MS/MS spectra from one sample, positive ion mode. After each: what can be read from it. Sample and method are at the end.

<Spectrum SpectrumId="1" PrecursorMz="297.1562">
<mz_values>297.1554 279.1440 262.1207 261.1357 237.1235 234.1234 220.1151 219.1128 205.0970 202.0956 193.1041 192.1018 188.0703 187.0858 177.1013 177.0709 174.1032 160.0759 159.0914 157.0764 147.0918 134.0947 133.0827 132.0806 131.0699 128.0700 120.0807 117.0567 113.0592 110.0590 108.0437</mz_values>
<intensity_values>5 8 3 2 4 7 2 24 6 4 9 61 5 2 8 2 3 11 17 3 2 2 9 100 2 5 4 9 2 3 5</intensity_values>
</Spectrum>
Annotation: Ion formula probably C13H21N4O4+. Retention 2.7 min.
Ranked candidates for C13H20N4O4 [M+H]+: COC(=O)C(CCCNC(=N)N)n1c(C=O)ccc1CO (in silico): 15% | not listed: 85%
Peak assignments: 297.1554 C13H21N4O4+ precursor | 279.1440 C13H19N4O3+ loss of H2O | 237.1235 C12H17N2O3+ loss of CH4N2O | 234.1234 C12H16N3O2+ loss of CH5NO2 | 219.1128 C12H15N2O2+ loss of CH6N2O2 | 205.0970 C11H13N2O2+ loss of C2H8N2O2 | 192.1018 C11H14NO2+ | 188.0703 C11H10NO2+ | 177.1013 C10H13N2O+ | 160.0759 C10H10NO+ | 159.0914 C10H11N2+ | 132.0806 C9H10N+ | 128.0700 C6H10NO2+ | 120.0807 C8H10N+ | 108.0437 C6H6NO+

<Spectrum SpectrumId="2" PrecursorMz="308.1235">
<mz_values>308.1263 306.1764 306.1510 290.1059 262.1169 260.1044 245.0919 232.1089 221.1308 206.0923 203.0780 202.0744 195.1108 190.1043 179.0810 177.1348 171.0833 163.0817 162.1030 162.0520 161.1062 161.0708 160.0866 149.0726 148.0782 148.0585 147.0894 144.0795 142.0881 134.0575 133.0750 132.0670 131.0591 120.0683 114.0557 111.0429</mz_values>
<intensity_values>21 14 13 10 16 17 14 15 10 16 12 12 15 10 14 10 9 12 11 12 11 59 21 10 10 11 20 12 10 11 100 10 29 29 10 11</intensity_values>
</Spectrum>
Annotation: C14H18N3O5+; most likely C14H17N3O5 as [M+H]+. No structure assigned. Retention 2.7 min.
Peak assignments: 308.1263 C14H18N3O5+ precursor | 262.1169 C13H16N3O3+ loss of CH2O2 | 260.1044 C13H14N3O3+ loss of CH4O2 | 245.0919 C13H13N2O3+ loss of CH5NO2 | 232.1089 C12H14N3O2+ loss of C2H4O3 | 206.0923 C10H12N3O2+ | 202.0744 C11H10N2O2+• | 179.0810 C9H11N2O2+ | 162.1030 C9H12N3+ | 161.1062 C10H13N2+ | 161.0708 C9H9N2O+ | 160.0866 C9H10N3+ | 144.0795 C10H10N+ | 133.0750 C8H9N2+ | 131.0591 C8H7N2+ | 120.0683 C7H8N2+• | 114.0557 C5H8NO2+

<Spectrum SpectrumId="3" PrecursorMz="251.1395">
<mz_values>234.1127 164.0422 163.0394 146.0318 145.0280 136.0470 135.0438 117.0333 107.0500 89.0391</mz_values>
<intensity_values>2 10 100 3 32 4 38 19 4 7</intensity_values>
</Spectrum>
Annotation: [M+H]+ of C13H18N2O3; best candidate, uncertain: Caffeoyl putrescin, NCCCCNC(=O)C=Cc1ccc(O)c(O)c1. Likely class: Cinnamic acids and derivatives. Retention 2.8 min.
Ranked candidates for C13H18N2O3 [M+H]+: Caffeoyl putrescin, NCCCCNC(=O)C=Cc1ccc(O)c(O)c1: 59% | not listed: 41%
Peak assignments: 163.0394 C9H7O3+ loss of C4H12N2 | 135.0438 C8H7O2+ | 117.0333 C8H5O+ | 89.0391 C7H5+

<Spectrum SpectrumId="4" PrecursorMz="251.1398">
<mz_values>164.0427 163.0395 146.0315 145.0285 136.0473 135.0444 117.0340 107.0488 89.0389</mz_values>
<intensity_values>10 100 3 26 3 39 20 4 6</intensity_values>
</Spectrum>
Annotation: [M+H]+ of C13H18N2O3; best candidate, uncertain: Caffeoyl putrescin, NCCCCNC(=O)C=Cc1ccc(O)c(O)c1. Likely class: Cinnamic acids and derivatives. Retention 2.8 min.
Ranked candidates for C13H18N2O3 [M+H]+: Caffeoyl putrescin, NCCCCNC(=O)C=Cc1ccc(O)c(O)c1: 59% | not listed: 41%
Peak assignments: 163.0395 C9H7O3+ loss of C4H12N2 | 135.0444 C8H7O2+ | 117.0340 C8H5O+ | 89.0389 C7H5+

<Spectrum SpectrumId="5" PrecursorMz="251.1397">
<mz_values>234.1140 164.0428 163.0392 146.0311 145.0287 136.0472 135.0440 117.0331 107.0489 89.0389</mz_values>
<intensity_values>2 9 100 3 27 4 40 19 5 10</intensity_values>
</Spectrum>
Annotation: [M+H]+ of C13H18N2O3; best candidate, uncertain: Caffeoyl putrescin, NCCCCNC(=O)C=Cc1ccc(O)c(O)c1. Likely class: Cinnamic acids and derivatives. Retention 2.8 min.
Ranked candidates for C13H18N2O3 [M+H]+: Caffeoyl putrescin, NCCCCNC(=O)C=Cc1ccc(O)c(O)c1: 59% | not listed: 41%
Peak assignments: 163.0392 C9H7O3+ loss of C4H12N2 | 135.0440 C8H7O2+ | 117.0331 C8H5O+ | 107.0489 C7H7O+ | 89.0389 C7H5+

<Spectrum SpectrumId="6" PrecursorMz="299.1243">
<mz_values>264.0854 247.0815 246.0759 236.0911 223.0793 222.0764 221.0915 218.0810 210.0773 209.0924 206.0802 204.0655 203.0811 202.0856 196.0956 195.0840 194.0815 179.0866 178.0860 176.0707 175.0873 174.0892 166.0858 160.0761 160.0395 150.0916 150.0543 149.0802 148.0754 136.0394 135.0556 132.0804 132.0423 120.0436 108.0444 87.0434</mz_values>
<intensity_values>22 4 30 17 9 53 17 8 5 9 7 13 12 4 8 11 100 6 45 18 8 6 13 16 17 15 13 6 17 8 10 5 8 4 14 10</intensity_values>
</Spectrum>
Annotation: Ion formula probably C13H19N2O6+. Retention 2.9 min.
Peak assignments: 264.0854 C13H14NO5+ loss of H2O + NH3 | 246.0759 C13H12NO4+ loss of 2 H2O + NH3 | 236.0911 C12H14NO4+ loss of CH5NO2 | 222.0764 C11H12NO4+ loss of C2H7NO2 | 221.0915 C11H13N2O3+ loss of C2H6O3 | 218.0810 C12H12NO3+ loss of CH7NO3 | 210.0773 C10H12NO4+ loss of C3H7NO2 | 209.0924 C10H13N2O3+ loss of C3H6O3 | 206.0802 C11H12NO3+ loss of C2H7NO3 | 204.0655 C11H10NO3+ loss of C2H9NO3 | 203.0811 C11H11N2O2+ loss of C2H8O4 | 202.0856 C12H12NO2+ loss of CH7NO4 | 196.0956 C10H14NO3+ | 194.0815 C10H12NO3+ | 178.0860 C10H12NO2+ | 176.0707 C10H10NO2+ | 175.0873 C10H11N2O+ | 166.0858 C9H12NO2+ | 160.0761 C10H10NO+ | 160.0395 C9H6NO2+ | 150.0916 C9H12NO+ | 150.0543 C8H8NO2+ | 148.0754 C9H10NO+ | 136.0394 C7H6NO2+ | 135.0556 C7H7N2O+ | 132.0804 C9H10N+ | 120.0436 C7H6NO+ | 108.0444 C6H6NO+ | 87.0434 C4H7O2+

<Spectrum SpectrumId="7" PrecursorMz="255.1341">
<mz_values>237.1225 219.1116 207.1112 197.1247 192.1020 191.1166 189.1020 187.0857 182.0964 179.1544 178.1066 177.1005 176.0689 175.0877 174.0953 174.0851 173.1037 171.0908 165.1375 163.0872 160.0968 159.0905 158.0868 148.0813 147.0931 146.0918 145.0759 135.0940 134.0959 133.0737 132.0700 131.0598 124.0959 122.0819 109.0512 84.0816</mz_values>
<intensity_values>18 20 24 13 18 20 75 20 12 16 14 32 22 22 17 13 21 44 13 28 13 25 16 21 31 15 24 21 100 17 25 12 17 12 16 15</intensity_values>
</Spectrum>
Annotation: Neutral losses: H2O to 237.1225, 2 H2O to 219.1116, CH2O2 + H2O to 191.1166. Tentative formulas, best first: C12H19N2O4+ (score 0.87, explains 77%). The first would be C12H18N2O4 as [M+H]+. Under C12H19N2O4+: fragments: 237.1225 C12H17N2O3+, 219.1116 C12H15N2O2+, 207.1112 C11H15N2O2+, 192.1020 C11H14NO2+, 191.1166 C11H15N2O+, 189.1020 C11H13N2O+, 187.0857 C11H11N2O+, 175.0877 C10H11N2O+, 171.0908 C11H11N2+, 165.1375 C10H17N2+, 163.0872 C9H11N2O+, 160.0968 C7H14NO3+, 159.0905 C10H11N2+, 145.0759 C9H9N2+, 134.0959 C9H12N+, 131.0598 C8H7N2+, 122.0819 C4H12NO3+, 84.0816 C5H10N+. Retention 2.9 min.

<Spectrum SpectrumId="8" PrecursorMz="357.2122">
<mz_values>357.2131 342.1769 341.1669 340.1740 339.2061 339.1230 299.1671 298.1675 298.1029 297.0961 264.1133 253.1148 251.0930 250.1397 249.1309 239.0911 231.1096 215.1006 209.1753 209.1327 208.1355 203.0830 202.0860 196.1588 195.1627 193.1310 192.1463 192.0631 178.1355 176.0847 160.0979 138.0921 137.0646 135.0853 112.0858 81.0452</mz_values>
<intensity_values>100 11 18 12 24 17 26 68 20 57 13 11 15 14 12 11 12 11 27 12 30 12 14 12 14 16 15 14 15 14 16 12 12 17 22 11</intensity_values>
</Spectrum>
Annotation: Fragments with one fitting formula: 138.0921 C8H12NO+, 81.0452 C4H5N2+. Retention 2.9 min.

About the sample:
Organism or sample type: Solanum tuberosum
Acquired on: maXis Impact
Preparation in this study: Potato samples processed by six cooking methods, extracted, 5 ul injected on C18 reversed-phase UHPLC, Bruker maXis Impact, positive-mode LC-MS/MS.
Sample: strain: All Red; treatment: Chips; flesh color: Red; method: C18 reversed-phase, positive polarity, maXis Impact; material: potato tuber
Study: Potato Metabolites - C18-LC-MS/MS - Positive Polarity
